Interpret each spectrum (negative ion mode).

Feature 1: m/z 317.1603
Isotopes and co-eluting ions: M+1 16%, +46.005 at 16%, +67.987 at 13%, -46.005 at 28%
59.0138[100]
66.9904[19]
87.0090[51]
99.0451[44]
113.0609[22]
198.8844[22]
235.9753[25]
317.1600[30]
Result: Tentative composition C15H25O7-. Eluted at 20.5 min. CE 30.
Assigned peaks: m/z 317.1600 C15H25O7- (precursor); m/z 113.0609 C6H9O2-; m/z 99.0451 C5H7O2-; m/z 87.0090 C3H3O3-; m/z 59.0138 C2H3O2-

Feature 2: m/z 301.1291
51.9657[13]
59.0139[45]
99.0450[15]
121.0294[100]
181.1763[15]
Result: Tentative composition C14H21O7-. This scan alone may not settle the call. The spectrum may be mixed. Eluted at 20.5 min. CE 30.
Assigned peaks: m/z 121.0294 C7H5O2- (C7H16O5 lost); m/z 99.0450 C5H7O2-; m/z 59.0139 C2H3O2-

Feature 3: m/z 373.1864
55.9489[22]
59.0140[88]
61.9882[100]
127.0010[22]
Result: Tentative composition C18H29O8-. This scan alone may not settle the call. Much of the strong signal is not assigned to this ion. The spectrum may be mixed. Eluted at 20.5 min. CE 30.

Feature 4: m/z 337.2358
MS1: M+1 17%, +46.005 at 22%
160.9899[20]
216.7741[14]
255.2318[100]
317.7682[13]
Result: Tentative composition C18H34NaO4-. This ion alone may not settle the call. Eluted at 20.6 min. CE 30.

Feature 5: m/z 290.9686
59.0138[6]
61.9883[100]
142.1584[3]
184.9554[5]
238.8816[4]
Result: Candidate ion formulas, none certain: C8H5Cl2N4O4- (80% of fragment height). Eluted at 20.6 min. CE 30.

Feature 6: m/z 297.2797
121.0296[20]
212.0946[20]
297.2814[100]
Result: Tentative composition C19H37O2-. This scan alone may not settle the call. The spectrum may be mixed. Eluted at 20.5 min. CE 30.

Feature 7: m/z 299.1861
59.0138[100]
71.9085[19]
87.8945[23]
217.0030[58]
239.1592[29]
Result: Tentative composition C16H27O5-. The spectrum may be mixed. Eluted at 20.5 min. CE 30.

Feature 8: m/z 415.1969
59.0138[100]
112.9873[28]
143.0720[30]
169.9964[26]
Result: Tentative composition C20H31O9-. This scan alone may not settle the call. The spectrum may be mixed. Eluted at 20.6 min. CE 30.
Assigned peaks: m/z 143.0720 C7H11O3-; m/z 112.9873 C4HO4-; m/z 59.0138 C2H3O2-

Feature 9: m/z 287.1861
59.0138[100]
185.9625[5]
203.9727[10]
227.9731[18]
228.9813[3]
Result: Tentative composition C15H27O5-. This ion alone may not settle the call. The spectrum may be mixed. Eluted at 20.5 min. CE 30.
Assigned peaks: m/z 59.0138 C2H3O2-

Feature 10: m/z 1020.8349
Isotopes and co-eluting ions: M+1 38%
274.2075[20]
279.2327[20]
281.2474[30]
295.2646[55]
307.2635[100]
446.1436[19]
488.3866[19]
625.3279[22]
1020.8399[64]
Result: Tentative composition C61H115NO8P-. Eluted at 20.5 min. CE 30.
Assigned peaks: m/z 1020.8399 C61H115NO8P- (precursor); m/z 488.3866 C27H55NO4P-; m/z 307.2635 C20H35O2-; m/z 295.2646 C19H35O2-; m/z 279.2327 C18H31O2-

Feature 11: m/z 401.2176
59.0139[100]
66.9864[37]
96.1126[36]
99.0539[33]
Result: Tentative composition C20H33O8-. Much of the strong signal is not assigned to this ion. The spectrum may be mixed. Eluted at 20.5 min. CE 30.

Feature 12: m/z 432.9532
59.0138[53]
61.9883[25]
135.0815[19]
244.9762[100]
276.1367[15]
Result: Reads as inorganic or metal-containing ion. This scan alone may not settle the call. The spectrum may be mixed. Eluted at 20.5 min. CE 30.

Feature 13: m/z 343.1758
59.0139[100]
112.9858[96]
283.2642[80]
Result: Tentative composition C17H27O7-. The spectrum may be mixed. Eluted at 20.5 min. CE 30.

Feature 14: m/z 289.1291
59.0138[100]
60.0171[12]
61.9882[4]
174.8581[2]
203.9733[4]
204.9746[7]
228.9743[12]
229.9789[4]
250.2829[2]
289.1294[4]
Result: Tentative composition C13H21O7-. This ion alone may not settle the call. The spectrum may be mixed. Eluted at 20.6 min. CE 30.
Assigned peaks: m/z 289.1294 C13H21O7- (precursor); m/z 59.0138 C2H3O2-

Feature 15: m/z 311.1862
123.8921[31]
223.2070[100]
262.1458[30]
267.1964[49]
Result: Likely formula C17H28O5 ([M-H]-, ion C17H27O5-). The spectrum may be mixed. Eluted at 20.6 min. CE 30.
Possible structures for C17H28O5 [M-H]- (probability): 0.45 COC(C)(C)CCCC(C)CC=C(C(=O)O)C(C)=CC(=O)O; 0.55 none of these
Assigned peaks: m/z 267.1964 C16H27O3- (CO2 lost); m/z 223.2070 C15H27O- (C2O4 lost)

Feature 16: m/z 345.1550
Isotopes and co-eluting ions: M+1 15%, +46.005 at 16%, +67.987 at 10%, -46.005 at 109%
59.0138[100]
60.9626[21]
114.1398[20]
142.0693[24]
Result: Tentative composition C16H25O8-. Eluted at 20.5 min. CE 30.
Assigned peaks: m/z 59.0138 C2H3O2-

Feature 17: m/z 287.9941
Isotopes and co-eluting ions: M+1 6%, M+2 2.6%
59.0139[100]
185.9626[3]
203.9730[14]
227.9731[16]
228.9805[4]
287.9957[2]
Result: Candidate ion formulas, none certain: C8H8N3O5P2- (100% of fragment height); C6H11NO8PS- (91% of fragment height). Mass differences fit C2H4O2 to 227.9731. Eluted at 20.5 min. CE 30.

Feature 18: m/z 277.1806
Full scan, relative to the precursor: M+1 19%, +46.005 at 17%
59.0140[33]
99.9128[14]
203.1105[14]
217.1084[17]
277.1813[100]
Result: Likely formula C17H26O3 ([M-H]-, ion C17H25O3-). Eluted at 20.5 min. CE 30.

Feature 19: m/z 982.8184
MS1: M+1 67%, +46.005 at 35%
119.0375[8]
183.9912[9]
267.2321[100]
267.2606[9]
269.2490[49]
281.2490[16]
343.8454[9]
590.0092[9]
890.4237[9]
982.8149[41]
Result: Likely formula C58H114NO8P ([M-H]-, ion C58H113NO8P-). Likely class: Glycerophospholipids. Eluted at 20.5 min. CE 30.
Assigned peaks: m/z 982.8149 C58H113NO8P- (precursor); m/z 281.2490 C18H33O2-; m/z 269.2490 C17H33O2-; m/z 267.2321 C17H31O2-

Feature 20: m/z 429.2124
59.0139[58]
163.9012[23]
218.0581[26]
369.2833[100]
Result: Tentative composition C21H33O9-. This ion alone may not settle the call. Much of the strong signal is not assigned to this ion. The spectrum may be mixed. Eluted at 20.5 min. CE 30.

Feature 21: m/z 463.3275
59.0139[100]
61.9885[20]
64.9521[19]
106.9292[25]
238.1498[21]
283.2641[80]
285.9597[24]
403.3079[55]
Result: Composition C24H47O8-; not identified further. This scan alone may not settle the call. The spectrum may be mixed. Eluted at 20.5 min. CE 30.
Assigned peaks: m/z 283.2641 C18H35O2- (C6H12O6 lost); m/z 59.0139 C2H3O2-

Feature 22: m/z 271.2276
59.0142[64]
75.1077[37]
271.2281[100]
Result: Tentative composition C16H31O3-. This scan alone may not settle the call. The spectrum may be mixed. Eluted at 20.6 min. CE 30.
Assigned peaks: m/z 271.2281 C16H31O3- (precursor); m/z 59.0142 C2H3O2-

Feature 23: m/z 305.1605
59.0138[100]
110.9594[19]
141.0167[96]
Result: Tentative composition C14H25O7-. This scan alone may not settle the call. The spectrum may be mixed. Eluted at 20.5 min. CE 30.

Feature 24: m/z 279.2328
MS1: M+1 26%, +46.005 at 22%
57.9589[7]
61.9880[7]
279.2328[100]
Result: Composition C18H31O2-; not identified further. This scan alone may not settle the call. Eluted at 20.5 min. CE 30.

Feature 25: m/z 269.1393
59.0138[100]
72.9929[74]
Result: Tentative composition C14H21O5-. This scan alone may not settle the call. The spectrum may be mixed. Eluted at 20.5 min. CE 30.
Assigned peaks: m/z 72.9929 C2HO3- (C12H20O2 lost); m/z 59.0138 C2H3O2-

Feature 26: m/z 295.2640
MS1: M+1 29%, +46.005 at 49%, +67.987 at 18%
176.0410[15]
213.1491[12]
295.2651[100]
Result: Tentative composition C19H35O2-. This scan alone may not settle the call. Eluted at 20.6 min. CE 30.

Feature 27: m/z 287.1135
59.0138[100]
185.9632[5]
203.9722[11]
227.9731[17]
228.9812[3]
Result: Tentative composition C13H19O7-. The spectrum may be mixed. Eluted at 20.6 min. CE 30.
Assigned peaks: m/z 59.0138 C2H3O2-

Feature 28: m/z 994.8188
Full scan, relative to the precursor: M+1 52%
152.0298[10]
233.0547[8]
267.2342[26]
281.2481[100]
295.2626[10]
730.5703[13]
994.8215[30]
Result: Tentative composition C59H113NO8P-. This scan alone may not settle the call. Eluted at 20.5 min. CE 30.
Assigned peaks: m/z 994.8215 C59H113NO8P- (precursor); m/z 281.2481 C18H33O2-

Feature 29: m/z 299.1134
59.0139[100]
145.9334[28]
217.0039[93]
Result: Tentative composition C14H19O7-. This scan alone may not settle the call. The spectrum may be mixed. Eluted at 20.6 min. CE 30.

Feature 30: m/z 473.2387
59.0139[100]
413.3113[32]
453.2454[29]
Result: Tentative composition C23H37O10-. This ion alone may not settle the call. The spectrum may be mixed. Eluted at 20.5 min. CE 30.
Assigned peaks: m/z 59.0139 C2H3O2-

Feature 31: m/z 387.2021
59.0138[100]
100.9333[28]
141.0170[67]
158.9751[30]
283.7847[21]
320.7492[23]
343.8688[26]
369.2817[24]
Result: Tentative composition C19H31O8-. This scan alone may not settle the call. Much of the strong signal is not assigned to this ion. The spectrum may be mixed. Eluted at 20.5 min. CE 30.

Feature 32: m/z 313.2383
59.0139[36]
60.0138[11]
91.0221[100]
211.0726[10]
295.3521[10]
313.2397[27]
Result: Tentative composition C18H33O4-. This scan alone may not settle the call. Much of the strong signal is not assigned to this ion. The spectrum may be mixed. Eluted at 20.6 min. CE 30.

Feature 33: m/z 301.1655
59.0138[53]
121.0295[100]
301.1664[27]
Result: Tentative composition C15H25O6-. The spectrum may be mixed. Eluted at 20.5 min. CE 30.
Assigned peaks: m/z 301.1664 C15H25O6- (precursor); m/z 121.0295 C7H5O2- (C8H20O4 lost); m/z 59.0138 C2H3O2-

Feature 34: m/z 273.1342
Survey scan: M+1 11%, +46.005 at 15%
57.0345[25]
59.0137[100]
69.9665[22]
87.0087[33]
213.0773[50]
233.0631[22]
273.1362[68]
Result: Candidate ion formulas, none certain: C13H21O6- (75% of fragment height). If right, neutral C13H22O6, [M-H]-. Assuming C13H21O6-: fragment formulas: 213.0773 C10H13O5-, 87.0087 C3H3O3-, 59.0137 C2H3O2-, 57.0345 C3H5O-. Eluted at 20.5 min. CE 30.

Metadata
Sample origin: Caenorhabditis elegans
Mass spectrometer: Thermo Orbitrap ID-X Tribrid
Time: day 1 adult
Material: whole worms (day 1 adults)
Method: negative mode lipidomics, C18
Medium: NGM plates with OP50, 51 mM NaCl
Genotype: osm-8(dr170) mutant
Sample: sample source: C.Elegans tissue
Title: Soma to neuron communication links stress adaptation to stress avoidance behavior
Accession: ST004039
